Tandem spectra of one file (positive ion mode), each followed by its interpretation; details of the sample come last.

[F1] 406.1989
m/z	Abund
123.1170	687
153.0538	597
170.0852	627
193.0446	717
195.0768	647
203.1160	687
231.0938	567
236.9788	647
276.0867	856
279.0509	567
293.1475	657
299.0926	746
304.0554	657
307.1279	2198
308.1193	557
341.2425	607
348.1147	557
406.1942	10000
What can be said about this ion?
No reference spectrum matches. Ranked ion formulas (unconfirmed): C20H28N3O6+ 0.10. Mass differences fit C8H13NO5 to 203.1160. Retention 313 s.

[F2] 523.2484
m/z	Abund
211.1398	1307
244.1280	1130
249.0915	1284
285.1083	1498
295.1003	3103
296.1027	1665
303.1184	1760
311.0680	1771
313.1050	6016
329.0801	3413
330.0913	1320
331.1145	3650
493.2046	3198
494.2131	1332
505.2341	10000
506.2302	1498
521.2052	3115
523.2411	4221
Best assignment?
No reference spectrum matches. Ranked ion formulas (unconfirmed): C26H39N2O7S+ 0.20. Mass differences fit H2O to 505.2341. Retention 188 s.

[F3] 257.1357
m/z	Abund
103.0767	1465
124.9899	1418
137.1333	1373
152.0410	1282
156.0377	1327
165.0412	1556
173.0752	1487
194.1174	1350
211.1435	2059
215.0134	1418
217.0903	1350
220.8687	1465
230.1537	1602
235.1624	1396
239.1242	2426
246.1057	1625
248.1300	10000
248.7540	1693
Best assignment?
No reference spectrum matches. Formula: undetermined. Mass differences fit H2O to 239.1242. Low-mass fragments fit 137.1333 C10H17+, 103.0767 C5H11O2+. Retention 203 s.

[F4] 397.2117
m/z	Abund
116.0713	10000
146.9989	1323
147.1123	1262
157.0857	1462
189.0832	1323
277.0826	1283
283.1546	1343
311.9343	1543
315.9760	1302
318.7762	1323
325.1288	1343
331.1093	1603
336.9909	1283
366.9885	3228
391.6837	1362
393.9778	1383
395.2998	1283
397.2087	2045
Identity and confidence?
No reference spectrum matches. Formula: undetermined. Low-mass fragments fit 116.0713 C5H10NO2+. Retention 214 s.

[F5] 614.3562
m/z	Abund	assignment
143.1112	1510
157.0929	4312
171.0753	1554	C7H11N2O3+
171.1482	1400	C9H19N2O+
189.0862	7944
211.1553	1729	C10H19N4O+
238.1517	2429
276.1194	1488
307.1827	1532
313.1830	3281
381.2496	1641
398.2723	1947
414.2410	1422
426.2697	10000
427.2743	2385
428.2795	1466
539.3112	1466
612.8482	1444
Best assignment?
Ion C27H48N7O9+, likely [M+H]+ of C27H47N7O9; structure open. This scan alone may not settle the call. Retention 212 s.

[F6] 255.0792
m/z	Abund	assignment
123.1147	797
154.0644	2124	C11H8N+ (loss of C3H3NO3)
167.0595	898	C11H7N2+ (loss of C3H4O3)
179.0563	1011
179.9628	923
181.0765	6660	C12H9N2+ (loss of C2H2O3)
182.0809	1138
183.0650	1011
191.0637	885
209.0716	4854	C13H9N2O+ (loss of CH2O2)
210.0737	2112
211.1469	859
227.0816	6357	C13H11N2O2+ (loss of CO)
228.0847	1732
237.0641	4399	C14H9N2O2+ (loss of H2O)
238.0682	1416
239.0862	898
255.0766	10000	precursor
Which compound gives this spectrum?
Ion C14H11N2O3+, likely [M+H]+ of C14H10N2O3; structure open. This scan alone may not settle the call. Retention 359 s.

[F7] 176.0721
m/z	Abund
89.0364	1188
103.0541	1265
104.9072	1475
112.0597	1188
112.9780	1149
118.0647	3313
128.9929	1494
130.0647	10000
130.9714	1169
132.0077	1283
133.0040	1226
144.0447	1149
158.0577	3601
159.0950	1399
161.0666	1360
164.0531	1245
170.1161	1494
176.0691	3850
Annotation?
Ion C10H10NO2+, likely [M+H]+ of C10H9NO2; structure open. Some main peaks are unassigned, so the spectrum may be mixed. Retention 209 s.

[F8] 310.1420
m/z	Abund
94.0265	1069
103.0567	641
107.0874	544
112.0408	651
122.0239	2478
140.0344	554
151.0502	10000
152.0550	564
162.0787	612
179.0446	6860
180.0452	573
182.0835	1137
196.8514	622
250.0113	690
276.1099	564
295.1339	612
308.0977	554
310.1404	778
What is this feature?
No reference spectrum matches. Ranked ion formulas (unconfirmed): C14H20N3O5+ 0.11. Low-mass fragments fit 112.0408 C5H6NO2+. Retention 307 s.

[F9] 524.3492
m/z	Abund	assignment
147.0978	1028
169.1323	4331	C9H17N2O+
185.1662	1604	C10H21N2O+
187.0648	1106
197.1307	2913	C15H17+
213.1592	3428	C11H21N2O2+
242.1348	1137	C7H20N3O6+
258.1411	1044	C6H20N5O6+
265.0648	1137
310.2081	1853	C11H28N5O5+
312.1910	10000	C15H26N3O4+
313.2001	1479	C17H29O5+
340.1013	1106
394.1651	1168
396.2342	1106	C21H34NO6+ (loss of C5H12N4)
409.2812	2290	C21H37N4O4+ (loss of C5H9NO2)
480.0389	1355
482.2046	1309
Annotation?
Ion C26H46N5O6+, likely [M+H]+ of C26H45N5O6; structure open. This scan alone may not settle the call. Retention 242 s.
Possible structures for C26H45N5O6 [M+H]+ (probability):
CC(C)CC(NC(=O)C(N)C(C)C)C(=O)N1CCCC1C(=O)NC(C(=O)N1CCCC1C(=O)O)C(C)C: 10%
CCC(C)C(NC(=O)C(N)C(C)C)C(=O)N1CCCC1C(=O)NC(C(=O)N1CCCC1C(=O)O)C(C)C (in silico): 3%
none of these: 87%

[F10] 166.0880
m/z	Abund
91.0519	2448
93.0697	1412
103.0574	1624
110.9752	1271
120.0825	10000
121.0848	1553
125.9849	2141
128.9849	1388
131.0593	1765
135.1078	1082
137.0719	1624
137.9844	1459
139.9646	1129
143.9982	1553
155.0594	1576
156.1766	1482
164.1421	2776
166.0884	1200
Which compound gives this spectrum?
Best ion formula, uncertain: C9H12NO2+. Some main peaks are unassigned, so the spectrum may be mixed. Retention 293 s.

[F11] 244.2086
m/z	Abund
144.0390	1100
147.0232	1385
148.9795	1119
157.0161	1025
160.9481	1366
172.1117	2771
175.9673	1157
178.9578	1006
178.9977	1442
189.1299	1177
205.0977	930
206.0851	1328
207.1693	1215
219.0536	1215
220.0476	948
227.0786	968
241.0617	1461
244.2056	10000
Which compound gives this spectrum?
Best ion formula, uncertain: C17H26N+. This scan alone may not settle the call. Some main peaks are unassigned, so the spectrum may be mixed. Retention 348 s.

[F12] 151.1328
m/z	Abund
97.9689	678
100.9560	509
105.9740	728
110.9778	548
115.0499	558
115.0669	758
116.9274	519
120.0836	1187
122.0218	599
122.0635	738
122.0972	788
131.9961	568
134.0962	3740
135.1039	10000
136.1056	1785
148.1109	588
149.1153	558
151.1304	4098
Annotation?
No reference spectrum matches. Formula: undetermined. Low-mass fragments fit 149.1153 C7H17O3+. Retention 215 s.

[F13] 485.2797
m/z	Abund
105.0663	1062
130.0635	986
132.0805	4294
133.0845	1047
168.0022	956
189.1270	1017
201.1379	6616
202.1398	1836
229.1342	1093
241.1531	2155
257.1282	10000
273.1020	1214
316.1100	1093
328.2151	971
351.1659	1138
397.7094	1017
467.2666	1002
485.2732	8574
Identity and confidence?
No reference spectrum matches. Ranked ion formulas (unconfirmed): C23H41N4O5S+ 0.10. Mass differences fit H2O to 467.2666. Retention 287 s.

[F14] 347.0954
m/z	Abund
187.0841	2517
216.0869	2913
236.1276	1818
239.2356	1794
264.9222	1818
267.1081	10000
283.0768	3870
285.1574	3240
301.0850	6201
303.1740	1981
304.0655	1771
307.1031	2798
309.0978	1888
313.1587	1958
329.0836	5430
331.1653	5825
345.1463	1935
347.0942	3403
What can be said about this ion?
Best ion formula, uncertain: C21H15O5+. This scan alone may not settle the call. Some main peaks are unassigned, so the spectrum may be mixed. Retention 218 s.

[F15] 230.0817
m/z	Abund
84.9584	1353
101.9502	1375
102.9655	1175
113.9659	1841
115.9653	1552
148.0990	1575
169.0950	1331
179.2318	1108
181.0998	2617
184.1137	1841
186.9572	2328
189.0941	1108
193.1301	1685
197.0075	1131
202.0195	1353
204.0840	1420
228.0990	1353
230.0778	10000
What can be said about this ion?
Best ion formula, uncertain: C11H13NNaO3+. This ion alone may not settle the call. Some main peaks are unassigned, so the spectrum may be mixed. Retention 210 s.

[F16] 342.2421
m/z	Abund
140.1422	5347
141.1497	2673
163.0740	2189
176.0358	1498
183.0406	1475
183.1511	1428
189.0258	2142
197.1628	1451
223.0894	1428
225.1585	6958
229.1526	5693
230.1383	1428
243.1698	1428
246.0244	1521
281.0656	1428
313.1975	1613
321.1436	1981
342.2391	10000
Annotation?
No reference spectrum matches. Formula: undetermined. Low-mass fragments fit 140.1422 C9H18N+. Retention 237 s.

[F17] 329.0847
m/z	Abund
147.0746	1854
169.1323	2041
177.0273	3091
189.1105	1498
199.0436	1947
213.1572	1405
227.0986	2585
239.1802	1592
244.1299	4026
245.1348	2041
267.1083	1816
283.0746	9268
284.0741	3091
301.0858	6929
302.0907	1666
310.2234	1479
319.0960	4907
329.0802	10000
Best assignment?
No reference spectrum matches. Formula: undetermined. Mass differences fit CO to 301.0858. Low-mass fragments fit 147.0746 C5H11N2O3+. Retention 218 s.

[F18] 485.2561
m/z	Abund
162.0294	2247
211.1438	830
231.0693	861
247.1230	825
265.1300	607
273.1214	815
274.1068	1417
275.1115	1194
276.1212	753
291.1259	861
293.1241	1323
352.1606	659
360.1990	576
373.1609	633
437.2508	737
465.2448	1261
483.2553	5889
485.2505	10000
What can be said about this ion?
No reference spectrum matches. Formula: undetermined. Mass differences fit HF to 465.2448, CH4S to 437.2508. Retention 203 s.

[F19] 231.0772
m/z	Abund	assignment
103.0504	1313
121.0870	995
131.9709	923
137.0928	880
145.0772	823	C9H9N2+ (loss of CH3NaO3)
161.9568	1010
163.0960	909
166.0911	866
170.0486	967
174.1370	923
181.0967	1371
184.0597	808
188.0678	10000	C9H11NNaO2+ (loss of HNCO)
189.0689	1544
197.0191	909
204.0527	880
214.0512	823
228.9595	1010
What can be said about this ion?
[M+Na]+ of C10H12N2O3; best candidate, uncertain: N-carbamoylphenylalanine, NC(=O)NC(Cc1ccccc1)C(=O)O. This ion alone may not settle the call. Retention 182 s.

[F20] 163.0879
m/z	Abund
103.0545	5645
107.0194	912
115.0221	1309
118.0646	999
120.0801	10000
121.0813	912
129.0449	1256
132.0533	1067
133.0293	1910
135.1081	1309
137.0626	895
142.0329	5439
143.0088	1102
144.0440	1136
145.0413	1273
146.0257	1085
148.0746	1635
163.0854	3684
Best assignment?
Best ion formula, uncertain: C9H11N2O+. Retention 181 s.

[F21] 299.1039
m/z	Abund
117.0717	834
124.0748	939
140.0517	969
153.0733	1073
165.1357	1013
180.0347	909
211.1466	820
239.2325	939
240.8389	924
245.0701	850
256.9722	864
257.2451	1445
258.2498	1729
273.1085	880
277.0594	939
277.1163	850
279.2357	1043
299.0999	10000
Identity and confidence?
Best ion formula, uncertain: C14H16N2NaO4+. This ion alone may not settle the call. Retention 206 s.

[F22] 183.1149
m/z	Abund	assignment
97.9678	724
101.9521	1262
108.0678	562
112.0641	1759
114.9591	619
124.0142	554
127.1247	1449
139.9976	554
141.9568	985
142.0561	700
150.0573	627
151.0365	578
151.0599	570
155.1172	10000	C8H15N2O+ (loss of CO)
156.1221	1580
159.0583	765
163.0833	570
183.1117	2908	precursor
Annotation?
Ion C9H15N2O2+, likely [M+H]+ of C9H14N2O2; structure open. This scan alone may not settle the call. Retention 181 s.

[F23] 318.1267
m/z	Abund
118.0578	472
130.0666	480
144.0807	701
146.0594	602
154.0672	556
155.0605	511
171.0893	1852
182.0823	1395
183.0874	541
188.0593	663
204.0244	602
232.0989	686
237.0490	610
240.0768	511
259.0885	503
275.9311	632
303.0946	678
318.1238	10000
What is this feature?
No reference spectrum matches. Ranked ion formulas (unconfirmed): C16H17FN3O3+ 0.35. Mass differences fit C6H6 to 240.0768. Retention 270 s.

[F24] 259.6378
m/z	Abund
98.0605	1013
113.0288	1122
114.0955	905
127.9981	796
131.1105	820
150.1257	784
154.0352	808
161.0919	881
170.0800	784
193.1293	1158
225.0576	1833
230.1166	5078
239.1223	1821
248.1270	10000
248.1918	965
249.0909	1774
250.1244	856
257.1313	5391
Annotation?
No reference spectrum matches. Formula: undetermined. Retention 202 s.

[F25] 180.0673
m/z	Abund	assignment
98.9564	823
101.0041	838
106.0663	809	C7H8N+ (loss of C2H2O3)
107.0709	779
108.0803	956	C7H10N+ (loss of C2O3)
113.9681	912
118.0406	853
125.1034	927
126.0266	853
134.0623	1250
134.9437	779
137.0184	765
148.0335	897
152.0923	941
162.0549	10000	C9H8NO2+ (loss of H2O)
163.0611	1926
169.0537	985
178.0775	853
What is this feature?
Ion C9H10NO3+, likely [M+H]+ of C9H9NO3; structure open. Retention 282 s.

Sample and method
Organism or sample type: Streptococcus vestibularis
Acquired on: maXis
Material: biofilm extract
Data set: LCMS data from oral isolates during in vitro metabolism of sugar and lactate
